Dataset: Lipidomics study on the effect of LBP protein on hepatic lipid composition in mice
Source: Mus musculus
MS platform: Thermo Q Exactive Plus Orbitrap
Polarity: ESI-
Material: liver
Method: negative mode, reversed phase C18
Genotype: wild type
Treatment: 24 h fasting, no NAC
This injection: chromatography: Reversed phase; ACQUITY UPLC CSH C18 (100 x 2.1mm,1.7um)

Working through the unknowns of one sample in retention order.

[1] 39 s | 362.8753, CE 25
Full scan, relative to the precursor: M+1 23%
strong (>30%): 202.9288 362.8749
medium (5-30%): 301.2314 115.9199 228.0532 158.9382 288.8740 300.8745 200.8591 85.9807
Likely inorganic or metal-containing ion.

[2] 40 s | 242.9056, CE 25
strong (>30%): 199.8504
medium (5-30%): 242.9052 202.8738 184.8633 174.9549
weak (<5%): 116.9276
Likely inorganic or metal-containing ion.

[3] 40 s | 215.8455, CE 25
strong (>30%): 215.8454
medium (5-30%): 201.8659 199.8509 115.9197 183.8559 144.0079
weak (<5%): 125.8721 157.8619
Likely inorganic or metal-containing ion. The spectrum may be mixed.

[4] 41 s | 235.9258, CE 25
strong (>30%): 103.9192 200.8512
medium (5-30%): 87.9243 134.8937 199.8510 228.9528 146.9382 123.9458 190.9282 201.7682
Likely inorganic or metal-containing ion.

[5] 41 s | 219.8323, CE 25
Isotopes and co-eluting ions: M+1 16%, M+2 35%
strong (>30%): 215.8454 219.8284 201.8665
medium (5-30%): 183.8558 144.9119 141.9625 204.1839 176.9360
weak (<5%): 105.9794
Likely inorganic or metal-containing ion.

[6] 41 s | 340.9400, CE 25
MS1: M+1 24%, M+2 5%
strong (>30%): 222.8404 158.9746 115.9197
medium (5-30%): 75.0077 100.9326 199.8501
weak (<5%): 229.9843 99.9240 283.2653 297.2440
Likely inorganic or metal-containing ion.

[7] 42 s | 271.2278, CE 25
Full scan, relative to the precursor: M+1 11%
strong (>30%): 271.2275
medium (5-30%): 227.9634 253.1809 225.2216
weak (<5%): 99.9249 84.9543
Best ion formula, uncertain: C16H31O3-.

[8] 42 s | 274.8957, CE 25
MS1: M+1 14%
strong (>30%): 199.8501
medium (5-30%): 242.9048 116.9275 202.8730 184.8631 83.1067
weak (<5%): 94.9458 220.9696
Likely inorganic or metal-containing ion.

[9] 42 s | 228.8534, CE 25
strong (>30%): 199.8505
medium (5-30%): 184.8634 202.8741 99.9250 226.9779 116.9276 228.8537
Likely inorganic or metal-containing ion.

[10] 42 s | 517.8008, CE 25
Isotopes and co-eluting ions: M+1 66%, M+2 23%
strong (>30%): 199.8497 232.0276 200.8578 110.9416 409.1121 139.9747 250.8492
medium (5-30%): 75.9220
Likely inorganic or metal-containing ion.

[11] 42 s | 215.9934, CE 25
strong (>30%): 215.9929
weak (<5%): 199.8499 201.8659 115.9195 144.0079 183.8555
Likely inorganic or metal-containing ion. The spectrum may be mixed.

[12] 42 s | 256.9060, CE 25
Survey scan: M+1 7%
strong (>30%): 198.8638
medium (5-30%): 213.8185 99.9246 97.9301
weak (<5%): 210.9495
Likely inorganic or metal-containing ion. This scan alone may not settle the call.

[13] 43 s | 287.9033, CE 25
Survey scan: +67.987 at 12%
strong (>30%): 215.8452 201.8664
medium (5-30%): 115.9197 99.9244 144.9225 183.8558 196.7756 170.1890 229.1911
Likely inorganic or metal-containing ion.

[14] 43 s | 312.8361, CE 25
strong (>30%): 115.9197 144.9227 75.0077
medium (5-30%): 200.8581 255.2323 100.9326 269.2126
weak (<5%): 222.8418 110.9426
Likely inorganic or metal-containing ion.

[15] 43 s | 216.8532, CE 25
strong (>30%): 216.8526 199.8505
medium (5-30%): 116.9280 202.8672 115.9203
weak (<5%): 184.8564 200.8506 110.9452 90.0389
Likely inorganic or metal-containing ion. The spectrum may be mixed.

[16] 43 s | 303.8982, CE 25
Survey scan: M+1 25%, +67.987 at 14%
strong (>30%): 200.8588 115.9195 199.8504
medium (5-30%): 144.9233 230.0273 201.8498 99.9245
Likely inorganic or metal-containing ion.

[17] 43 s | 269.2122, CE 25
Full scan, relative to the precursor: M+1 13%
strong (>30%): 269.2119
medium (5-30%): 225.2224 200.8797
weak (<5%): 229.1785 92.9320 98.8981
Composition C16H29O3-; not identified further.

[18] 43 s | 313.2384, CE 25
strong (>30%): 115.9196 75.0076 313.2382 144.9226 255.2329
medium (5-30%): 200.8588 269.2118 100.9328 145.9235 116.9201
Ion C18H33O4-, likely [M-H]- of C18H34O4; structure open. The spectrum may be mixed.

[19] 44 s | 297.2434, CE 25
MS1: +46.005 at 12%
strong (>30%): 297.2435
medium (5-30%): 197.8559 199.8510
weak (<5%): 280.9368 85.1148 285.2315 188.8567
Best ion formula, uncertain: C18H33O3-. This scan alone may not settle the call.

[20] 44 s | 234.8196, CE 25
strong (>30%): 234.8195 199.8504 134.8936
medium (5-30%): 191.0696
Likely inorganic or metal-containing ion. This scan alone may not settle the call.

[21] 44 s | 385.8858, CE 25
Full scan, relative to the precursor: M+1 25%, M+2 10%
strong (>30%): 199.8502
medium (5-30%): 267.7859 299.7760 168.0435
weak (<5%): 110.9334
Likely inorganic or metal-containing ion. This scan alone may not settle the call.

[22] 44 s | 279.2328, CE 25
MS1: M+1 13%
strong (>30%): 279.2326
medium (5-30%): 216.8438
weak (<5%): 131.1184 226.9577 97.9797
Best ion formula, uncertain: C18H31O2-. This scan alone may not settle the call.

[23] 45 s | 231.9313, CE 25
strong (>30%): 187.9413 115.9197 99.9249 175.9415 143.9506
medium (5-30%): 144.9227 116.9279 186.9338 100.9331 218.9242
Likely inorganic or metal-containing ion.

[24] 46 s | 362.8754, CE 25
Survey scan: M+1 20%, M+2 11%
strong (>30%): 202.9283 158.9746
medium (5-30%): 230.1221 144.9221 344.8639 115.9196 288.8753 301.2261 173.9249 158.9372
Likely inorganic or metal-containing ion.

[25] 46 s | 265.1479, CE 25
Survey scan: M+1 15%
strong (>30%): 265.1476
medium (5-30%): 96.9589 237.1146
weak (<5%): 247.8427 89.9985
Likely inorganic or metal-containing ion. This scan alone may not settle the call.

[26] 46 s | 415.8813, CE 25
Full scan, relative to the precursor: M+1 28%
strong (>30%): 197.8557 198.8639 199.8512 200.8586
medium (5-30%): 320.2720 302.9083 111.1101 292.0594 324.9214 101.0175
Likely inorganic or metal-containing ion.

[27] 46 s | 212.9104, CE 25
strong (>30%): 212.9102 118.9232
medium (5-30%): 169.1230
Likely inorganic or metal-containing ion. This scan alone may not settle the call.

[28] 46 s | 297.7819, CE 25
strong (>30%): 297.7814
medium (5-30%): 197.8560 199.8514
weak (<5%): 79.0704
Likely inorganic or metal-containing ion. This scan alone may not settle the call.

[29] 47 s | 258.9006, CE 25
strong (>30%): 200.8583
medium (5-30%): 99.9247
Likely inorganic or metal-containing ion. This scan alone may not settle the call.

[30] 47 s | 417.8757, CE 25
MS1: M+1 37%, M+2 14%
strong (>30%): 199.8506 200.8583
Likely inorganic or metal-containing ion.

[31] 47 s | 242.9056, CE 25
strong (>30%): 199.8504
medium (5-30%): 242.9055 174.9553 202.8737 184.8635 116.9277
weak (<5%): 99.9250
Likely inorganic or metal-containing ion.

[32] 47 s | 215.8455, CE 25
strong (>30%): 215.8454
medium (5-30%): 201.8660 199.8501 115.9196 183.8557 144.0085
Likely inorganic or metal-containing ion. The spectrum may be mixed.

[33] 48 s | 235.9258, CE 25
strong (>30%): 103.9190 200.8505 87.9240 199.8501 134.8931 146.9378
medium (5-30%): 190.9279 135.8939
Likely inorganic or metal-containing ion.

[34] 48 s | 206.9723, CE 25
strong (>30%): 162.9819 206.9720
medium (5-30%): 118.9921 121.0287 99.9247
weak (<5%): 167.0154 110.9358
Likely inorganic or metal-containing ion. This scan alone may not settle the call. The spectrum may be mixed.
